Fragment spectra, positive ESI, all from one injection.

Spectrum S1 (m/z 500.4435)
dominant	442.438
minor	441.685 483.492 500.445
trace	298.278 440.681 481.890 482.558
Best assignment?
Ranked ion formulas (unconfirmed): C28H58N3O4+ (26% of fragment height). It comes off at 10.8 min.

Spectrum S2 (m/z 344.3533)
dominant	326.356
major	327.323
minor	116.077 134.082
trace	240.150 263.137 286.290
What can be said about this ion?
Best ion formula, uncertain: C21H46NO2+. Some main peaks are unassigned, so the spectrum may be mixed. It comes off at 10.9 min.

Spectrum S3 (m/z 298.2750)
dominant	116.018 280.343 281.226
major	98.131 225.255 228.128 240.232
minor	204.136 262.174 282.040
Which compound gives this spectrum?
The ion is C18H36NO2+. Some main peaks are unassigned, so the spectrum may be mixed. It comes off at 10.9 min.

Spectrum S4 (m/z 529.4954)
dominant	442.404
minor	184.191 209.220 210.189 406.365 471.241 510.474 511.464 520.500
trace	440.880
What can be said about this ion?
Ranked ion formulas (unconfirmed): C31H65N2O4+ (29% of fragment height). It comes off at 11.0 min.

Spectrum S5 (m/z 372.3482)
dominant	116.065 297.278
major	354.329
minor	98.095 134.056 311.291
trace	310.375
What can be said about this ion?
Best ion formula, uncertain: C22H46NO3+. It comes off at 11.1 min.

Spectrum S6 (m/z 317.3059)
dominant	107.071 [C4H11O3+]
minor	116.107 128.954 166.093 182.782 204.849
Identity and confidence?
Best ion formula, uncertain: C19H41O3+. Confidence 0.68. It comes off at 11.1 min.

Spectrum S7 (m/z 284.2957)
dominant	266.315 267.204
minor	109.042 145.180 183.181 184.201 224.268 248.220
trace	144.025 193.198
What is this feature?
Best ion formula, uncertain: C18H38NO+. Some main peaks are unassigned, so the spectrum may be mixed. It comes off at 11.2 min.

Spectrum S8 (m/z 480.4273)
dominant	133.086
major	239.149 [C10H23O6+]
minor	97.102 [C7H13+] 151.098 [C6H15O4+] 177.113 324.026 463.404
trace	157.198 374.839 409.768
Annotation?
Tentatively 2-[2-[2-[2-(2-hexadecoxyethoxy)ethoxy]ethoxy]ethoxy]ethanol, CCCCCCCCCCCCCCCCOCCOCCOCCOCCOCCO or a related isomer (C26H54O6, [M+NH4]+). Likely class: Organooxygen compounds. Confidence 0.51. It comes off at 11.2 min.
Candidates for C26H54O6 [M+NH4]+, with the chance of each: 2-[2-[2-[2-(2-hexadecoxyethoxy)ethoxy]ethoxy]ethoxy]ethanol, CCCCCCCCCCCCCCCCOCCOCCOCCOCCOCCO (0.51); something else (0.49)

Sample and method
Organism or sample type: Homo sapiens
MS platform: LTQ Orbitrap Velos
Material: cells
Treatment: GFP plasmid
Time: 48 h
Strain: HEK293T
Project: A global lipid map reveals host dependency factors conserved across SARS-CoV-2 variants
